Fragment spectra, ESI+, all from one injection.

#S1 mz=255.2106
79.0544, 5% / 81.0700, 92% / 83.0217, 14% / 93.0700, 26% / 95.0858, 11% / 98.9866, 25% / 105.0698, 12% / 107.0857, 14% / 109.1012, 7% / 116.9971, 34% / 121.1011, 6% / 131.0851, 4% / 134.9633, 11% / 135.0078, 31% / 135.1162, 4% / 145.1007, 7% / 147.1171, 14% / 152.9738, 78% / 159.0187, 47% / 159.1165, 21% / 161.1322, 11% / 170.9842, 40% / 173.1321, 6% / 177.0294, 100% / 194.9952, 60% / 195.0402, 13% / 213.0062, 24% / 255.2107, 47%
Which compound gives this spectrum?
Best ion formula, uncertain: C19H27+. This spectrum alone may not be enough to confirm it. Much of the strong signal is not assigned to this ion. RT 332 s.

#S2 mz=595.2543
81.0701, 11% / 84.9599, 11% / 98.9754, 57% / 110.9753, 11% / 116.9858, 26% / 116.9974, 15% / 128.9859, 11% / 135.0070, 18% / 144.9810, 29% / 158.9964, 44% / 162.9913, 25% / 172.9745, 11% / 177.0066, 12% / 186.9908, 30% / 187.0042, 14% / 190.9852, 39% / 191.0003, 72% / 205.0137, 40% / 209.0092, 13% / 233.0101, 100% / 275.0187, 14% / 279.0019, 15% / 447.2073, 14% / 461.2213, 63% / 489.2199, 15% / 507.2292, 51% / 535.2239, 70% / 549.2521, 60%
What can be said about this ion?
Low-mass fragments fit 81.0701 C6H9+. No confident formula. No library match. RT 347 s.

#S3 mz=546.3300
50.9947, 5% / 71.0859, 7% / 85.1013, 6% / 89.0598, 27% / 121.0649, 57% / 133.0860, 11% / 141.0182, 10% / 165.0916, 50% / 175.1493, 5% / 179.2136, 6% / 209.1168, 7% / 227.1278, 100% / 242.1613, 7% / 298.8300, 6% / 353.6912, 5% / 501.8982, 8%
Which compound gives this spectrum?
C27H48NO10+; most likely C27H44O10 as [M+NH4]+. No structure assigned. RT 353 s.
Chance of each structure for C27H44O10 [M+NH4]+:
- C#CCOCCOCCOCCOCCOCCOCCOCCOCCOCCOc1ccccc1, p=0.12
- other, p=0.88
Assigned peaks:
- 71.0859 C5H11+
- 85.1013 C6H13+
- 89.0598 C4H9O2+
- 121.0649 C8H9O+
- 133.0860 C6H13O3+
- 141.0182 C6H5O4+
- 165.0916 C10H13O2+
- 209.1168 C12H17O3+
- 227.1278 C12H19O4+

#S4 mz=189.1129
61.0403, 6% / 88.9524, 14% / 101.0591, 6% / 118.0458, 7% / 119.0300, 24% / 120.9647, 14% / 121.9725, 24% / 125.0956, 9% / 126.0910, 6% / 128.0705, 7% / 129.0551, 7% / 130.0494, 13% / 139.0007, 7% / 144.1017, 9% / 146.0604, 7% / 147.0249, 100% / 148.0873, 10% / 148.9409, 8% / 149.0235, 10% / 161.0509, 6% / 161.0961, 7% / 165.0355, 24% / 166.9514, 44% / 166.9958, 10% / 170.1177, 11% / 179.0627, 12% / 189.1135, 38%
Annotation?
Low-mass fragments fit 129.0551 C6H9O3+. No confident formula. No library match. RT 375 s.

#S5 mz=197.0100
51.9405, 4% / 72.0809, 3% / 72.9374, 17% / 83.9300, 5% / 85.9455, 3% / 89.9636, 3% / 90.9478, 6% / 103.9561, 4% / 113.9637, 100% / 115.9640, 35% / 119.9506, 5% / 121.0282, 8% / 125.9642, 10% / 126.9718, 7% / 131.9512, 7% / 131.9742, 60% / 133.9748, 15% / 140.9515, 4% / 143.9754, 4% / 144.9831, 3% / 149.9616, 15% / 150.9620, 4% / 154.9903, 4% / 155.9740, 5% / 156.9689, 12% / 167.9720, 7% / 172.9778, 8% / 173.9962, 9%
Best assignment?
Likely inorganic or metal-containing ion. RT 455 s.

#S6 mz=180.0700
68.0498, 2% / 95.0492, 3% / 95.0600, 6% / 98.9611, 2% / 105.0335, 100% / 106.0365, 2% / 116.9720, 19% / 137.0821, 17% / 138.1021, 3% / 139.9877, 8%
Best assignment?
No confident formula. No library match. RT 606 s.

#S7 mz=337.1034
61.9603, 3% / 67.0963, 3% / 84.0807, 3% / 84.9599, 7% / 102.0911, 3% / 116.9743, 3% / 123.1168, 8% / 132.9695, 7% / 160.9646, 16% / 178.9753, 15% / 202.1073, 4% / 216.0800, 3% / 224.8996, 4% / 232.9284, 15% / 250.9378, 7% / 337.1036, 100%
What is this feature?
Low-mass fragments fit 123.1168 C9H15+, 102.0911 C5H12NO+, 84.0807 C5H10N+. Often a marker: 84.0807 (lysine or pipecolate immonium); isomers are possible. No confident formula. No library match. RT 719 s.

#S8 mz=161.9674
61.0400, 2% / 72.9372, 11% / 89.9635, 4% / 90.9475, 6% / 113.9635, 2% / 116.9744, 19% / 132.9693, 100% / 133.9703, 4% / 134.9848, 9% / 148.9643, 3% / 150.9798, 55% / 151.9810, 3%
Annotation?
Likely inorganic or metal-containing ion. RT 730 s.

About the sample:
Sample origin: Homo sapiens
Instrument: Q Exactive
Preparation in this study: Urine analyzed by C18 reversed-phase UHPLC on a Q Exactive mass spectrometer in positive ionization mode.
Clinical group: healthy
Material: urine
Method: C18 RP-UHPLC positive mode, Q Exactive
Dataset: SEED Grants - - Urine
